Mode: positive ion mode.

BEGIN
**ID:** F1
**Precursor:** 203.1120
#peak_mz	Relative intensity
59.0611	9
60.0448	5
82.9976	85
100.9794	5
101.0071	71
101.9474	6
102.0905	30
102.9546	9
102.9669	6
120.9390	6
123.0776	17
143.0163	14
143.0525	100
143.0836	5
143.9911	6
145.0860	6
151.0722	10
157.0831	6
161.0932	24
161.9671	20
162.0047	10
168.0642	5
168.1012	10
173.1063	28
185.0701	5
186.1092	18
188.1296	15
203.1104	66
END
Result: Fragments with one fitting formula: 60.0448 C2H6NO+, 59.0611 C2H7N2+. Retention 0.3 min.

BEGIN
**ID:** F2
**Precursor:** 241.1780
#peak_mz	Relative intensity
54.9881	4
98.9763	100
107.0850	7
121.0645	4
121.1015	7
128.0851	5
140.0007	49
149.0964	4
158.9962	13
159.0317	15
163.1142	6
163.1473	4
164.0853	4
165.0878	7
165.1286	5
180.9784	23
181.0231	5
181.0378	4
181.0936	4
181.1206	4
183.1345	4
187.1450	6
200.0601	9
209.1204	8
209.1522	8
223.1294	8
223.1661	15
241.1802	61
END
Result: Precursor loses H2O to 223.1661. Fragments with one fitting formula: 107.0850 C8H11+. Retention 0.5 min.

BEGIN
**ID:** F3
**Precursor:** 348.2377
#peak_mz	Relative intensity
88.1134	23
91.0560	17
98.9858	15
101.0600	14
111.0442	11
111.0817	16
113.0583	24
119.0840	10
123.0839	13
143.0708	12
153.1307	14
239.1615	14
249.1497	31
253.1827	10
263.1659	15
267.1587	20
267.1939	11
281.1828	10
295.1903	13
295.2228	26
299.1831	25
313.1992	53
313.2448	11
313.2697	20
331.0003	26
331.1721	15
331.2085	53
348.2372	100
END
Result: Precursor loses H2O + NH3 to 313.1992. Fragments with one fitting formula: 143.0708 C7H11O3+, 111.0442 C6H7O2+, 101.0600 C5H9O2+. Retention 0.5 min.

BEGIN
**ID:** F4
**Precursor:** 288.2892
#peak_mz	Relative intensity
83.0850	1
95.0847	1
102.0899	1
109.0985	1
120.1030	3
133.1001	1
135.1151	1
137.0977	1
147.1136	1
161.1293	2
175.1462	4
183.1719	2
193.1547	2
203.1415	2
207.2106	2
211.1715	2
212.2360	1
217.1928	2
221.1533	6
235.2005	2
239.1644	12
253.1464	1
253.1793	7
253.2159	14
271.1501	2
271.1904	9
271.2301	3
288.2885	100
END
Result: Fragments with one fitting formula: 83.0850 C6H11+. Retention 0.6 min.

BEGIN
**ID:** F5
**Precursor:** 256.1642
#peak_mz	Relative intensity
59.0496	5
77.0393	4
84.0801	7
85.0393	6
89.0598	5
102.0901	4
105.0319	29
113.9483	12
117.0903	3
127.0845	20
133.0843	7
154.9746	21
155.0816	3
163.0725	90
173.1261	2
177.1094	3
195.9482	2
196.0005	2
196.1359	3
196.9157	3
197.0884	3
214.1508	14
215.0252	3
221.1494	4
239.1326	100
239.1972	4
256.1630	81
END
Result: Fragments with one fitting formula: 89.0598 C4H9O2+, 85.0393 C3H5N2O+, 84.0801 C5H10N+, 59.0496 C3H7O+. Retention 0.2 min.

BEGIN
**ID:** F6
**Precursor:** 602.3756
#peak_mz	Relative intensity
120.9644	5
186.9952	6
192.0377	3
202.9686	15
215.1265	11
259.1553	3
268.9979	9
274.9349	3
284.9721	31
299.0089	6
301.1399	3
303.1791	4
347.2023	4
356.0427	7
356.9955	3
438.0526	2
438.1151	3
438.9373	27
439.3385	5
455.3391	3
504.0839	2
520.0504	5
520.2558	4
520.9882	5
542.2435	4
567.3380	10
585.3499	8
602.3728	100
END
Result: Ion formula C27H56NO13+; adduct and structure open. This scan alone may not settle the call. Retention 0.4 min.

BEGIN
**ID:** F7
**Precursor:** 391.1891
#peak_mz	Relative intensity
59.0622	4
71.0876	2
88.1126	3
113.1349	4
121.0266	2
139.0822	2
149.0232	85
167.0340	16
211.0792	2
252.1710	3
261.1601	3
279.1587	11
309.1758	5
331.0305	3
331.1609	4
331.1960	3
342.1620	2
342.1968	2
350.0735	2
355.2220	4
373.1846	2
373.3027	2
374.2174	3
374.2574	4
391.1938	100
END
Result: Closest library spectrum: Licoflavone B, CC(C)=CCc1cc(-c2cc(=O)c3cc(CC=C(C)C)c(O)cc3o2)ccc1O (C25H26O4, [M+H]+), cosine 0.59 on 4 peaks; too weak to name it. Retention 0.5 min.

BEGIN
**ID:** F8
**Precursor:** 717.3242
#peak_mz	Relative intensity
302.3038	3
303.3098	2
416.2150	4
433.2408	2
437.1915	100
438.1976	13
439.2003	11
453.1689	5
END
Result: Ranked ion formulas (unconfirmed): C36H49N2O13+ 0.13. Retention 0.5 min.

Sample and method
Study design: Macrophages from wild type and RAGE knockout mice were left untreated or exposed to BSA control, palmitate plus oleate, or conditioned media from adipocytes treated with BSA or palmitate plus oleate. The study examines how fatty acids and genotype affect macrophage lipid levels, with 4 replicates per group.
Method: QTOF positive mode
Run type: pooled QC
Project: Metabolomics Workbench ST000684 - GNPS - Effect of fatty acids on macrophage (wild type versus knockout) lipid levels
